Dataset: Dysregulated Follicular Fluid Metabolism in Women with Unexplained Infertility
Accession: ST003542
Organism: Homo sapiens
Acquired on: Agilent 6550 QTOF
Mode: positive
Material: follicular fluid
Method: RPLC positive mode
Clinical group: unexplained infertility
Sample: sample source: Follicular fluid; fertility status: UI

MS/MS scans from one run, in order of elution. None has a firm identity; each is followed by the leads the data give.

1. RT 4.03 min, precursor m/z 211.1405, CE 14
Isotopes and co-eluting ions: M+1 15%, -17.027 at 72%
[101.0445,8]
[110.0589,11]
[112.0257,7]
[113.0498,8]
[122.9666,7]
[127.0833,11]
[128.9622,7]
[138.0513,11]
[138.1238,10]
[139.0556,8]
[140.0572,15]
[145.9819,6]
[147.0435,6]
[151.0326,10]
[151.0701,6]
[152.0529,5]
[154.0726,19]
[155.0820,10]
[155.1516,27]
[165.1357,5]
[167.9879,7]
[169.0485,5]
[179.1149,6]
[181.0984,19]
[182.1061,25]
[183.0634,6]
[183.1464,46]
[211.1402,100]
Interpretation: Precursor loses CO to 183.1464, CH4O to 179.1149, CH2O2 to 165.1357.

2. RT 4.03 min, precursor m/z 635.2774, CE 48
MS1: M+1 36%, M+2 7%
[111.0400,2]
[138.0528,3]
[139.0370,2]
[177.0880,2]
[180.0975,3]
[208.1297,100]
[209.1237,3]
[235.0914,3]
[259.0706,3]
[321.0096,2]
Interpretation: No confident match or formula.

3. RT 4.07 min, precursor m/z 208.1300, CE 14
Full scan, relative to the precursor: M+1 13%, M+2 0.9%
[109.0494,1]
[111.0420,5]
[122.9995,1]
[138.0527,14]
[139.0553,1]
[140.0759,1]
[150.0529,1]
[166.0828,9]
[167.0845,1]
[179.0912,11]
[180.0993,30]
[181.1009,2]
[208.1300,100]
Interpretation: Precursor loses C2H4 to 180.0993, C3H6 to 166.0828.

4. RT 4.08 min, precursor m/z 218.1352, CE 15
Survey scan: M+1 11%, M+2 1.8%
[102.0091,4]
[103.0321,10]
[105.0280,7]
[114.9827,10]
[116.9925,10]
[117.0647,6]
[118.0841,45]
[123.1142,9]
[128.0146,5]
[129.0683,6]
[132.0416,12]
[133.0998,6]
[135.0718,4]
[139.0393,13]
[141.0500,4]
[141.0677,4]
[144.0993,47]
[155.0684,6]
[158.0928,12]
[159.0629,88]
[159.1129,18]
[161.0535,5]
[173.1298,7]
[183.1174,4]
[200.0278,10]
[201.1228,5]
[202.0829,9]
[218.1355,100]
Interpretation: Precursor loses C3H9N to 159.0629.

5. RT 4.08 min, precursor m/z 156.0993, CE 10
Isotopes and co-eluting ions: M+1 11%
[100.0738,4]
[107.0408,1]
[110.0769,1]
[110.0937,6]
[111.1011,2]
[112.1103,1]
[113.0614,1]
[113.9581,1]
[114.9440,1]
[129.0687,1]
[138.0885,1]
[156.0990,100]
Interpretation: Precursor loses H2O to 138.0885, CO2 to 112.1103, CH2O2 to 110.0937. Low-mass fragments fit 112.1103 C7H14N+.

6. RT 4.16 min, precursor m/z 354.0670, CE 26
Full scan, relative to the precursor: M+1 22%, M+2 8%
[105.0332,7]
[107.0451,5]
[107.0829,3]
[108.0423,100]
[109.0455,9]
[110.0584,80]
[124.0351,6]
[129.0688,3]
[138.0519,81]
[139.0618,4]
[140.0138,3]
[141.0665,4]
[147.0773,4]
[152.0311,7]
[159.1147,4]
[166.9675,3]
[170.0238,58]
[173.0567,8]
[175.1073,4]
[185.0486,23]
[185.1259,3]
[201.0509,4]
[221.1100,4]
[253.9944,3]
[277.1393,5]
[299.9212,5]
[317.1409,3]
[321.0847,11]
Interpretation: Ion formula C15H14F2N3O3S+; adduct and structure open.

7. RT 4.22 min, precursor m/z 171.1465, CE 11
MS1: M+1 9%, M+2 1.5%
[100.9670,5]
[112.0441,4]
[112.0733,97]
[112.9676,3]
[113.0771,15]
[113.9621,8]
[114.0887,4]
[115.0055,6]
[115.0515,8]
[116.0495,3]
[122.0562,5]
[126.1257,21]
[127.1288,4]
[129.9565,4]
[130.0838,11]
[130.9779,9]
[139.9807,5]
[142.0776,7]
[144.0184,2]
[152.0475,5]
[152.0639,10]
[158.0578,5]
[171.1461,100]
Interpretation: Precursor loses CH3NO to 126.1257, C3H9N to 112.0733.

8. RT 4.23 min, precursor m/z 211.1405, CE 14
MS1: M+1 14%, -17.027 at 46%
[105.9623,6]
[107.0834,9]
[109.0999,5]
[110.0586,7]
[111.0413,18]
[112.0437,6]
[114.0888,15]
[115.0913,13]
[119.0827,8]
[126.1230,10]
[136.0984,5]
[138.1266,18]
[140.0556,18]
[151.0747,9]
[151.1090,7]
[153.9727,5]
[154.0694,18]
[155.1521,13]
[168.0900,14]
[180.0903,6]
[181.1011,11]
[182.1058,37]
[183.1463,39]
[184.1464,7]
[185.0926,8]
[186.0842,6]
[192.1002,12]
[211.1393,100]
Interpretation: Precursor loses CO to 183.1463. Low-mass fragments fit 155.1521 C9H19N2+.

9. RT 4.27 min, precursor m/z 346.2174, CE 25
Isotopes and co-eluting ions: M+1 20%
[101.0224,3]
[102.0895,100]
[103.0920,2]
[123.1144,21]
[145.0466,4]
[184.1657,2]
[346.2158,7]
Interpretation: Candidate ion formulas, none certain: C15H33NNaO6+ (score 0.14, explains 77%).

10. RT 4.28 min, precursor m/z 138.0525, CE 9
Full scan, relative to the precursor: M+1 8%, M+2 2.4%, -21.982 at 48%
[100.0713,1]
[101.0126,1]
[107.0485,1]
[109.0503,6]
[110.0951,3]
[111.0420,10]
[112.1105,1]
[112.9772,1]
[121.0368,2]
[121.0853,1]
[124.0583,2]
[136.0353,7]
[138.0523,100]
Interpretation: Precursor loses HCN to 111.0420. Low-mass fragments fit 107.0485 C7H7O+.

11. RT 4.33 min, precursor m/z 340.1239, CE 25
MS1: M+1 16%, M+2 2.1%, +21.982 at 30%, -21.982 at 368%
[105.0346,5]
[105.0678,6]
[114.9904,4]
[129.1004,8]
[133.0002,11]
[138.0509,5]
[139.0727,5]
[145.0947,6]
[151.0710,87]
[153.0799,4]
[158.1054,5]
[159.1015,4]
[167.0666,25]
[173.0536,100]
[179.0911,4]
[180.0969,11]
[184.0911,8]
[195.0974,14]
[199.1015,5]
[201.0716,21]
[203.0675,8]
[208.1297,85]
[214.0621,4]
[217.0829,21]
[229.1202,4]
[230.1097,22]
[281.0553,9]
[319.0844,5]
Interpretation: Low-mass fragments fit 173.0536 C6H9N2O4+.

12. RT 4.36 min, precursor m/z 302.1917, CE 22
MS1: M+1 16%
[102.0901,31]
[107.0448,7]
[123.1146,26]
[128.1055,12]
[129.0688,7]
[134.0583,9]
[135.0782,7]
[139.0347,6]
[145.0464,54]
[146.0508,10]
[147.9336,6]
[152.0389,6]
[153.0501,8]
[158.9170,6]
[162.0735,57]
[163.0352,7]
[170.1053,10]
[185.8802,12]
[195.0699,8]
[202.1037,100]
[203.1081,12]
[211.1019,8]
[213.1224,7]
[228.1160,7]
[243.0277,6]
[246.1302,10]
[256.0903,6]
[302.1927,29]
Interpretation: Precursor loses C4H8 to 246.1302. Low-mass fragments fit 129.0688 C10H9+.

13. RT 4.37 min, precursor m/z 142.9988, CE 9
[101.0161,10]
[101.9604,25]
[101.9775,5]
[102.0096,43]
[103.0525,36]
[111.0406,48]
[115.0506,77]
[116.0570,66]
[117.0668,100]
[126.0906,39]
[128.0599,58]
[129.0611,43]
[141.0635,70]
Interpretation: No confident match or formula.

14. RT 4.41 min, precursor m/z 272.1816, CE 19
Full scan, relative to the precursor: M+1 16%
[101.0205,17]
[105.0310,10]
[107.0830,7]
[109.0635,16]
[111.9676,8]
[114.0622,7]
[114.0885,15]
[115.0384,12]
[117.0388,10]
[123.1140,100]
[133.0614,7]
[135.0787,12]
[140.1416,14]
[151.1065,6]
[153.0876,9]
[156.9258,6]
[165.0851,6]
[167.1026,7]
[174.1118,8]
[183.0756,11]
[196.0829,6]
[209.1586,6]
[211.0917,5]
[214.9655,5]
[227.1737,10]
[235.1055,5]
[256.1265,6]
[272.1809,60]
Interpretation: Low-mass fragments fit 151.1065 C5H15N2O3+.

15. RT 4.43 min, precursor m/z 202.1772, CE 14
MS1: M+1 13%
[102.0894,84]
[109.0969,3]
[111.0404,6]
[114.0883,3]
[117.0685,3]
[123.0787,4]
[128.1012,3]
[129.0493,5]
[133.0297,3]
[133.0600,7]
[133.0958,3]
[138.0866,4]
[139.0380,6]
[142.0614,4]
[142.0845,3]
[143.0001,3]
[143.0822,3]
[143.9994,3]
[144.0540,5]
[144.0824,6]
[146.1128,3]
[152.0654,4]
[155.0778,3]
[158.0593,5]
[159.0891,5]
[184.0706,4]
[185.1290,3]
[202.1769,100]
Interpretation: No annotation.

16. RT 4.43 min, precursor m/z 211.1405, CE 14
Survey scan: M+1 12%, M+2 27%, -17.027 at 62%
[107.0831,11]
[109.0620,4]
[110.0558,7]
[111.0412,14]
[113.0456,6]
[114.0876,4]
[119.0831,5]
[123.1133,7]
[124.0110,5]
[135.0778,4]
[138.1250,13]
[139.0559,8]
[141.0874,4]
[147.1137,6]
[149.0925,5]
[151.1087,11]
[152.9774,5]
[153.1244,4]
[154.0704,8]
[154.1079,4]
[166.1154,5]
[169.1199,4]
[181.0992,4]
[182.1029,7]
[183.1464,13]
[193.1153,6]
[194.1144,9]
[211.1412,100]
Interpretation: Precursor loses NH3 to 194.1144, CO to 183.1464.

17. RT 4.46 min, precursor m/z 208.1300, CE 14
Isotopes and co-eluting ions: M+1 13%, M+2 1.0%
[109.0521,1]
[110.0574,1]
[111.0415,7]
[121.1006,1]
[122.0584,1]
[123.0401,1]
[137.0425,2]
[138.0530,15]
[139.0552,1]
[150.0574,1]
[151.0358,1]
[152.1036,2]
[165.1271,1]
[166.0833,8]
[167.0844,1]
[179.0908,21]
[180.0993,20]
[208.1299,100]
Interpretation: Precursor loses C2H4 to 180.0993, C3H6 to 166.0833.

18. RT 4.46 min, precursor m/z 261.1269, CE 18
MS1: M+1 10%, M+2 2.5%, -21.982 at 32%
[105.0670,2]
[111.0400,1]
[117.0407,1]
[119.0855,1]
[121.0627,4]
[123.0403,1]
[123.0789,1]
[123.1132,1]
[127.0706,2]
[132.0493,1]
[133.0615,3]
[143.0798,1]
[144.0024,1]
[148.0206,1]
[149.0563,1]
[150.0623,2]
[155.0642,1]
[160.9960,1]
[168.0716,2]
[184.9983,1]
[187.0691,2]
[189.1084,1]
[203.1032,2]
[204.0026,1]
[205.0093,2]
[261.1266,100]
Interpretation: Low-mass fragments fit 143.0798 C6H11N2O2+, 119.0855 C9H11+.

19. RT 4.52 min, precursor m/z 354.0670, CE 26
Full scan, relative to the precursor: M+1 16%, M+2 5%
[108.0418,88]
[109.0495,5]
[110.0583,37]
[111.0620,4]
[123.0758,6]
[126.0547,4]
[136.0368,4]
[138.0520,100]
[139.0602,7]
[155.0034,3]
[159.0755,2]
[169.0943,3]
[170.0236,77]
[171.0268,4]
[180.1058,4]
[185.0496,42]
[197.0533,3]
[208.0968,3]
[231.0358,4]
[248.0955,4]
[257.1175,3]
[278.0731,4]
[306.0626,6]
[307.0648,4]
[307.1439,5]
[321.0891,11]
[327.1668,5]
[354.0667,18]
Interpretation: Ion formula C15H14F2N3O3S+; adduct and structure open.
